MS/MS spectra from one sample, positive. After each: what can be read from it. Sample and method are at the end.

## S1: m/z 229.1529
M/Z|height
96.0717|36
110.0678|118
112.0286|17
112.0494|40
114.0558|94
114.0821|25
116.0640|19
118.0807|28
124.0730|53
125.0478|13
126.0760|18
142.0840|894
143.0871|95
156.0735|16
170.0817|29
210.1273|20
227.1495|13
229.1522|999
Tentative composition C11H21N2O3+. This scan alone may not settle the call. It comes off at 0.4 min.
Peak assignments: 142.0840: C7H12NO2+ (loss of C4H9NO)
Candidates, with the chance of each: Tmap, CC(C(=O)N1CCCC1C(=O)[O-])[N+](C)(C)C as [M]+: 0.30; C[N+](C)(C)CCC(=O)N1CCCC1C(=O)O as [M]+ (in silico): 0.04; something else: 0.66

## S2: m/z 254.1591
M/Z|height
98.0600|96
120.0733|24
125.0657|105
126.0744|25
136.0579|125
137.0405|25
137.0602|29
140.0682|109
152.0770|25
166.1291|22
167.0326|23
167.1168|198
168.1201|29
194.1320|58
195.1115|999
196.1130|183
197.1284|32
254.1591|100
Tentatively Verpacamide A, NC(N)=NCCCC1NC(=O)C2CCCN2C1=O or a related isomer (C11H19N5O2, [M+H]+). This scan alone may not settle the call. It comes off at 0.5 min.
Peak assignments: 98.0600: C5H8NO+; 140.0682: C5H8N4O+•; 167.1168: C9H15N2O+ (loss of C2H5N3O); 195.1115: C10H15N2O2+ (loss of CH5N3); 254.1591: C11H20N5O2+ (precursor)
Candidates for C11H19N5O2 [M+H]+, with the chance of each: Verpacamide A, NC(N)=NCCCC1NC(=O)C2CCCN2C1=O: 0.56; something else: 0.44

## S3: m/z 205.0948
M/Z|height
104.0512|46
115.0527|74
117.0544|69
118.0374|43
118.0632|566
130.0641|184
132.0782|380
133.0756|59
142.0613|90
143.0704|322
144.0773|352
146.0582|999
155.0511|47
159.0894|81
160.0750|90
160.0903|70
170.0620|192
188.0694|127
Ion C11H13N2O2+, likely [M+H]+ of C11H12N2O2; structure open. This scan alone may not settle the call. It comes off at 0.7 min.
Peak assignments: 115.0527: C9H7+ (loss of C2H6N2O2); 118.0632: C8H8N+ (loss of C3H5NO2); 130.0641: C9H8N+ (loss of C2H5NO2); 133.0756: C8H9N2+ (loss of C3H4O2); 146.0582: C9H8NO+ (loss of C2H5NO); 159.0894: C10H11N2+ (loss of CH2O2); 160.0750: C10H10NO+ (loss of CH3NO); 188.0694: C11H10NO2+ (loss of NH3)
Candidates for C11H12N2O2 [M+H]+, with the chance of each: Tryptophan, NC(Cc1c[nH]c2ccccc12)C(=O)O: 0.18; something else: 0.82

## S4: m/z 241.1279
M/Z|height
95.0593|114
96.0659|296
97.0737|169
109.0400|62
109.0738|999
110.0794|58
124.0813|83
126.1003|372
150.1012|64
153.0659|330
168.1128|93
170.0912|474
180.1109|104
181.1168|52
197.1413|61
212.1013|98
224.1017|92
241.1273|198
Tentative composition C10H17N4O3+. This scan alone may not settle the call. It comes off at 1.4 min.

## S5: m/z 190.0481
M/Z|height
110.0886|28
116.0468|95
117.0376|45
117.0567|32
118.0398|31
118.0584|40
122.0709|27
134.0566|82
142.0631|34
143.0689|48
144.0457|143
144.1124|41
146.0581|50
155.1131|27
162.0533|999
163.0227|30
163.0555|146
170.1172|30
Tentative composition C10H8NO3+. This scan alone may not settle the call. It comes off at 1.4 min.
Peak assignments: 146.0581: C9H8NO+ (loss of CO2); 162.0533: C9H8NO2+ (loss of CO)
Candidates for C10H7NO3 [M+H]+, with the chance of each: Kynurenic acid, O=C(O)c1cc(=O)c2ccccc2[nH]1: 0.10; 8-hydroxy-2-quinolinecarboxylic acid, O=C(O)c1ccc2cccc(O)c2n1: 0.03; something else: 0.87

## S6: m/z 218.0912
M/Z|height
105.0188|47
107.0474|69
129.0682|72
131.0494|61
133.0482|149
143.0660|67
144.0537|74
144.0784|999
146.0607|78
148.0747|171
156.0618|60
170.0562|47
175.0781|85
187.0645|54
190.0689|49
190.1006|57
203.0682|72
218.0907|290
Tentative composition C11H12N3O2+. It comes off at 2.4 min.
Peak assignments: 107.0474: C7H7O+; 129.0682: C10H9+ (loss of CH3N3O2); 131.0494: C9H7O+ (loss of C2H5N3O); 144.0537: C8H6N3+ (loss of C3H6O2); 144.0784: C10H10N+ (loss of CH2N2O2); 148.0747: C9H10NO+ (loss of C2H2N2O); 218.0907: C11H12N3O2+ (precursor)

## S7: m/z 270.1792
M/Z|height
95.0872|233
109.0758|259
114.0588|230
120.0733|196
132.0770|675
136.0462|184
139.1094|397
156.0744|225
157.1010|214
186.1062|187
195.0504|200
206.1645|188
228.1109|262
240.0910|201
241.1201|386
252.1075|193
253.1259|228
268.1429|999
Small ions: 109.0758 C6H9N2+. It comes off at 2.9 min.

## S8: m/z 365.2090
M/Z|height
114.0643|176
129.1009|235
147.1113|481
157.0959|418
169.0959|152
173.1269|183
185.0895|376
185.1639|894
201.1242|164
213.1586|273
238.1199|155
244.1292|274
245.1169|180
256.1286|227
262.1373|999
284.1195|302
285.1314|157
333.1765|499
Small ions: 147.1113 C6H15N2O2+, 114.0643 C4H8N3O+. It comes off at 3.1 min.

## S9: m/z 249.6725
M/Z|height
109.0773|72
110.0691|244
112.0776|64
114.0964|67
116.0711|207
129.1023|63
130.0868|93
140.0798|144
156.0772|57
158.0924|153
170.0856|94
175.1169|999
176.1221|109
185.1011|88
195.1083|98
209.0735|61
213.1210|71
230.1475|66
Not annotated. It comes off at 3.2 min.

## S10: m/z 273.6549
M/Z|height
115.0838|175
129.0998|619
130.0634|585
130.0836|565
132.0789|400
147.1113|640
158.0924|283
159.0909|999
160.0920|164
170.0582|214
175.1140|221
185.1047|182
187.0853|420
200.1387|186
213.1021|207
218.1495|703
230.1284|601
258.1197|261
No confident match or formula. It comes off at 3.2 min.

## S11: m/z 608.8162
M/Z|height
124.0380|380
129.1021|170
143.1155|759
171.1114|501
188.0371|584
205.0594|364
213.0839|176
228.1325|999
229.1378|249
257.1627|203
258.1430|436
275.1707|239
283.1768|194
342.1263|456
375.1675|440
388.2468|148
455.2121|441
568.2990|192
Small ions: 129.1021 C6H13N2O+. It comes off at 3.4 min.

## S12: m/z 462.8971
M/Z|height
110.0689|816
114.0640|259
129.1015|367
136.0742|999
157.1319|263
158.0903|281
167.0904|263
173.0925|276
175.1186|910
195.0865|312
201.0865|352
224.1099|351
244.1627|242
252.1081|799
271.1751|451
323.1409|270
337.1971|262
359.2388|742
Small ions: 114.0640 C4H8N3O+. It comes off at 3.5 min.

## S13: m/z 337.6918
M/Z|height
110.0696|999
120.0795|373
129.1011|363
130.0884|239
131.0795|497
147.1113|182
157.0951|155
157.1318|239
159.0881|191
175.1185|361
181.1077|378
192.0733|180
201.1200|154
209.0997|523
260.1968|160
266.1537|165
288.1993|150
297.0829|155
Small ions: 131.0795 C5H11N2O2+, 120.0795 C8H10N+. Often a marker: 120.0795 (phenylalanine immonium); isomers are possible. It comes off at 3.7 min.

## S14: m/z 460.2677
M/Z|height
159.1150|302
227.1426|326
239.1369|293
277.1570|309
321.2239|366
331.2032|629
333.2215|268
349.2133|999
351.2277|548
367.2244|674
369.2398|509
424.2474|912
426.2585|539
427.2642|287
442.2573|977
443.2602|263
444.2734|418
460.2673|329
Ion C26H38NO6+, likely [M+H]+ of C26H37NO6; structure open. Likely class: Steroids and steroid derivatives. It comes off at 4.1 min.
Peak assignments: 159.1150: C12H15+; 227.1426: C16H19O+; 321.2239: C16H33O6+; 331.2032: C24H27O+; 349.2133: C24H29O2+; 351.2277: C24H31O2+; 367.2244: C24H31O3+ (loss of C2H7NO3); 369.2398: C24H33O3+ (loss of C2H5NO3); 424.2474: C26H34NO4+ (loss of 2 H2O); 442.2573: C26H36NO5+ (loss of H2O); 460.2673: C26H38NO6+ (precursor)
Candidates, with the chance of each: Glycodehydrocholic acid, CC(CCC(=O)NCC(=O)O)C1CCC2C3C(=O)CC4CC(=O)CCC4(C)C3CC(=O)C12C as [M+H]+: 0.24; CC(CCC(=O)NCC(=O)O)C1CCC2C3C(=O)C(=O)C4CC(O)CCC4(C)C3CC(O)C12C as [M+H-H2O]+ (in silico): 0.06; something else: 0.70

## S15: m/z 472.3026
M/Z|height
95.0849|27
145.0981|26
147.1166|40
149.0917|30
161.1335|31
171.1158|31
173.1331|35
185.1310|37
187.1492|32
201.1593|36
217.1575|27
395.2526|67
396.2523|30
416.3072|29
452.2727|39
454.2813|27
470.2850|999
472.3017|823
Tentative composition C26H43NNaO5+. It comes off at 5.2 min.

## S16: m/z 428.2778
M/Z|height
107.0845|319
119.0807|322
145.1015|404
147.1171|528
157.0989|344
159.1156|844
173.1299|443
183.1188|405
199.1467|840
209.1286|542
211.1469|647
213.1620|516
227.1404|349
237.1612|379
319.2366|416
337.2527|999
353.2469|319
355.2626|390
Ion formula C26H38NO4+; adduct and structure open. Likely class: Steroids and steroid derivatives. It comes off at 5.4 min.
Peak assignments: 107.0845: C8H11+; 157.0989: C12H13+; 159.1156: C12H15+; 173.1299: C13H17+; 199.1467: C15H19+; 211.1469: C16H19+; 213.1620: C16H21+; 227.1404: C16H19O+; 237.1612: C18H21+; 353.2469: C24H33O2+ (loss of C2H5NO2); 355.2626: C24H35O2+ (loss of C2H3NO2)
Candidates for C26H41NO6 [M+H-2H2O]+, with the chance of each: CC(CCC(=O)N=CC(=O)O)C1CCC2C3C(O)C(O)C4CC(O)CCC4(C)C3CCC12C: 0.30; something else: 0.70

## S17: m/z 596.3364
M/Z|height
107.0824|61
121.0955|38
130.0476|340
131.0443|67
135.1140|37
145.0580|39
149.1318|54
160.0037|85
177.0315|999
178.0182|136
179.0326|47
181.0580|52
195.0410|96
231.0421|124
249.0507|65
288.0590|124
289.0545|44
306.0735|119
Tentative composition C30H50N3O7S+. It comes off at 5.4 min.
Peak assignments: 130.0476: C5H8NO3+; 131.0443: C4H7N2O3+; 149.1318: C11H17+; 178.0182: C8H6N2OS+•; 179.0326: C9H7O4+; 181.0580: C8H9N2O3+

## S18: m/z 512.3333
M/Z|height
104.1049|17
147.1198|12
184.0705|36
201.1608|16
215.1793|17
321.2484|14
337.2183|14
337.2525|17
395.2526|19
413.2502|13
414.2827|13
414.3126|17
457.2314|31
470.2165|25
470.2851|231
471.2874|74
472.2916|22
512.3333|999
Losses from the precursor: C3H6 to 470.2851. Small ions: 104.1049 C5H14NO+. It comes off at 5.6 min.

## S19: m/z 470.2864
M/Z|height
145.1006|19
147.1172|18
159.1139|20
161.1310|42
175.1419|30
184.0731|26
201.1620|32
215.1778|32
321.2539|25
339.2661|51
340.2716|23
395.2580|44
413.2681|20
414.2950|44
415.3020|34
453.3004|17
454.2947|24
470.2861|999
Small ions: 161.1310 C12H17+, 145.1006 C11H13+. It comes off at 5.6 min.

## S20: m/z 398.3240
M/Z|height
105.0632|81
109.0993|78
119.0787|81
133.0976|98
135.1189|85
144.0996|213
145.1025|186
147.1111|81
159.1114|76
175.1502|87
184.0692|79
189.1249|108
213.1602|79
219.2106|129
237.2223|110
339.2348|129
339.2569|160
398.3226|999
Tentative composition C23H44NO4+. It comes off at 5.7 min.

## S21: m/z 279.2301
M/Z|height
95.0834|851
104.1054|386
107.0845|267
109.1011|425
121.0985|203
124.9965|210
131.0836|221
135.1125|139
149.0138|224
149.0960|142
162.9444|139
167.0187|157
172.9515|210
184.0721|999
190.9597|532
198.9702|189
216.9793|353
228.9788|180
Small ions: 149.0960 C10H13O+, 109.1011 C8H13+, 107.0845 C8H11+. It comes off at 6.0 min.

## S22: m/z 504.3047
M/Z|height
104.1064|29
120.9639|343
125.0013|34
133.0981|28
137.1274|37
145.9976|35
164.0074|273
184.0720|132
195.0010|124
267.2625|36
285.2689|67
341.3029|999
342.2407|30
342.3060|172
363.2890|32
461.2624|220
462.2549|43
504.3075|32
Likely the lipid LPE 18:0 (C23H48NO7P, [M+Na]+). It comes off at 6.3 min.
Peak assignments: 164.0074: C2H8NNaO4P+; 195.0010: C3H9NaO6P+; 341.3029: C21H41O3+; 461.2624: C21H43NaO7P+ (loss of C2H5N); 462.2549: C20H42NNaO7P+ (loss of C3H6); 504.3075: C23H48NNaO7P+ (precursor)

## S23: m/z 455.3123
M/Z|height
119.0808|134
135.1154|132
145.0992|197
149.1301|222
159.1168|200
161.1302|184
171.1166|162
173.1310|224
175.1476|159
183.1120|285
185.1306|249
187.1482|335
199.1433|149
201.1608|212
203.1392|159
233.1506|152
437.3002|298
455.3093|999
Ion formula C29H43O4+; adduct and structure open. It comes off at 6.5 min.
Peak assignments: 135.1154: C10H15+; 145.0992: C11H13+; 149.1301: C11H17+; 159.1168: C12H15+; 161.1302: C12H17+; 171.1166: C13H15+; 173.1310: C13H17+; 175.1476: C13H19+; 185.1306: C14H17+; 201.1608: C15H21+; 233.1506: C15H21O2+; 437.3002: C29H41O3+ (loss of H2O)

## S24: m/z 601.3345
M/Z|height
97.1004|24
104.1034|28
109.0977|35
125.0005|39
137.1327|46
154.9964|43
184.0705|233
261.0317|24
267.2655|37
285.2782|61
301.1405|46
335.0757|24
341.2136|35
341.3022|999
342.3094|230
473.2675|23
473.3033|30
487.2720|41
Likely the lipid LPI 18:0 (C27H53O12P, [M+H]+). It comes off at 6.5 min.
Peak assignments: 137.1327: C10H17+; 184.0705: C9H12O4+•; 285.2782: C18H37O2+; 341.3022: C21H41O3+

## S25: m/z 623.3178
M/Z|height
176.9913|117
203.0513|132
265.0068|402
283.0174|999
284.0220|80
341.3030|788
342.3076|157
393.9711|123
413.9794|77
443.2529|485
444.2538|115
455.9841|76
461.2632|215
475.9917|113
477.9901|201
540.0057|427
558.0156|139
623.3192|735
Tentative composition C27H53NaO12P+. This scan alone may not settle the call. It comes off at 6.6 min.
Peak assignments: 176.9913: C3H7NaO5P+; 203.0513: C6H12NaO6+; 341.3030: C21H41O3+; 443.2529: C21H41NaO6P+; 623.3192: C27H53NaO12P+ (precursor)

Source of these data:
Source given for the study: animalia
Instrument: maXis
Preparation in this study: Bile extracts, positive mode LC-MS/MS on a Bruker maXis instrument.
Method: positive mode LC-MS/MS, maXis
Material: bile
Data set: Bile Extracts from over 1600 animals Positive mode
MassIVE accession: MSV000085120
